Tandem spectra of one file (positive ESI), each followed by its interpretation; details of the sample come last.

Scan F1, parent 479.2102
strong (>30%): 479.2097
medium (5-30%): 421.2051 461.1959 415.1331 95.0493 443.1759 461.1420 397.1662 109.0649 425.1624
[M+Na]+ of C19H36O12; best candidate, uncertain: COC(=O)COCCOCCOCCOCCOCCOCCOCCOCC(=O)O. Class: Carboxylic acids and derivatives. This ion alone may not settle the call. Estimated probability 0.67. Elutes at 285 s.
Fragment ions: 479.2097: C19H36NaO12+ (precursor) | 425.1624: C15H30NaO12+ loss of C4H6 | 421.2051: C17H34NaO10+ loss of C2H2O2 | 109.0649: C7H9O+ | 95.0493: C6H7O+

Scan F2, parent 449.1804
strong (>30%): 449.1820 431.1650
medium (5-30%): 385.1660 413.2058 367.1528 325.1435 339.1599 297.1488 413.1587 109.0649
Best ion formula, uncertain: C23H29O9+. Estimated probability 0.81. Elutes at 359 s.
Fragment ions: 449.1820: C23H29O9+ (precursor) | 413.1587: C23H25O7+ loss of 2 H2O | 385.1660: C22H25O6+ loss of CH2O2 + H2O | 339.1599: C21H23O4+ loss of C2H6O5 | 325.1435: C20H21O4+ loss of C3H8O5 | 297.1488: C19H21O3+ loss of C4H8O6 | 109.0649: C7H9O+

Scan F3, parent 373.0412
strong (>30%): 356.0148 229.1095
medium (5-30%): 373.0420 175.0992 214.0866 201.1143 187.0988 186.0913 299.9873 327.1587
Neutral losses: NH3 to 356.0148. Ranked ion formulas (unconfirmed): C16H13N4O3S2+ (score 0.10, explains 79%). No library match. Elutes at 384 s.

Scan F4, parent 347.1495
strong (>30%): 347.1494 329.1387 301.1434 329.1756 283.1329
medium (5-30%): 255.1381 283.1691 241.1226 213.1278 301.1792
Ion C19H23O6+, likely [M+H]+ of C19H22O6; structure open. Estimated probability 0.77. Elutes at 360 s.
Chance of each structure for C19H22O6 [M+H]+: Gibberellic acid, C=C1CC23CC1(O)CCC2C12C=CC(O)C(C)(C(=O)O1)C2C3C(=O)O, p=17% | Ponalactone A, CC(C)C1OC(=O)C=C2C1=CC1OC(=O)C3(C)C(O)C4OC4C2(C)C13, p=6% | not listed, p=77%
Fragment ions: 347.1494: C19H23O6+ (precursor) | 329.1387: C19H21O5+ loss of H2O | 301.1434: C18H21O4+ loss of CH2O2 | 283.1329: C18H19O3+ loss of CH2O2 + H2O | 255.1381: C17H19O2+ loss of C2H4O4 | 241.1226: C16H17O2+ loss of C3H6O4 | 213.1278: C15H17O+ loss of C4H6O5

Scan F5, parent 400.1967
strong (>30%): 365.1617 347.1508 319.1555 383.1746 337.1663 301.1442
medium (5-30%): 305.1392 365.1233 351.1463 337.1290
Ion C19H30NO8+, likely [M+NH4]+ of C19H26O8; structure open. Estimated probability 0.95. Elutes at 332 s.
Fragment ions: 347.1508: C19H23O6+ loss of 2 H2O + NH3 | 337.1663: C18H25O6+ loss of CH5NO2 | 337.1290: C17H21O7+ loss of C2H9NO | 319.1555: C18H23O5+ loss of CH7NO3 | 305.1392: C17H21O5+ loss of C2H9NO3 | 301.1442: C18H21O4+ loss of CH9NO4

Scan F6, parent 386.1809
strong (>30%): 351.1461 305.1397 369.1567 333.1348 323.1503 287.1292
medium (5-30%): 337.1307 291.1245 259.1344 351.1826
Ion C18H28NO8+, likely [M+NH4]+ of C18H24O8; structure open. Estimated probability 0.97. Elutes at 318 s.
Fragment ions: 333.1348: C18H21O6+ loss of 2 H2O + NH3 | 323.1503: C17H23O6+ loss of CH5NO2 | 305.1397: C17H21O5+ loss of CH7NO3 | 287.1292: C17H19O4+ loss of CH9NO4

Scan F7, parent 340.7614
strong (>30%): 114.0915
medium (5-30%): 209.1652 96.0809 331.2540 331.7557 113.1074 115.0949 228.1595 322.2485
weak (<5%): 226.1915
Fragments with one fitting formula: 114.0915 C6H12NO+, 113.1074 C6H13N2+, 96.0809 C6H10N+. No formula scored well. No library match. Elutes at 315 s.

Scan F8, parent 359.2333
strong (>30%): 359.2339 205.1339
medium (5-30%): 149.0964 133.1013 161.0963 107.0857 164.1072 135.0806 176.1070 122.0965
Ion C21H31N2O3+, likely [M+H]+ of C21H30N2O3; structure open. Estimated probability 0.82. Elutes at 333 s.
Fragment ions: 359.2339: C21H31N2O3+ (precursor) | 205.1339: C12H17N2O+ loss of C9H14O2 | 176.1070: C11H14NO+ loss of C10H17NO2 | 164.1072: C10H14NO+ loss of C11H17NO2 | 161.0963: C11H13O+ loss of C10H18N2O2 | 149.0964: C10H13O+ | 135.0806: C9H11O+ | 133.1013: C10H13+ | 122.0965: C8H12N+ | 107.0857: C8H11+

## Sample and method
Source given for the study: environmental samples
Mass spectrometer: Q-Exactive
Preparation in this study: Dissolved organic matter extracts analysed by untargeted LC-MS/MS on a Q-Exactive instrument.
Method: Q-Exactive LC-MS/MS
Material: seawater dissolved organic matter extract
Study: DOM Scripps Pier - 02162016
Keywords: dissolved organic matter, metabolomics, non-targted LC-MS/MS
Accession: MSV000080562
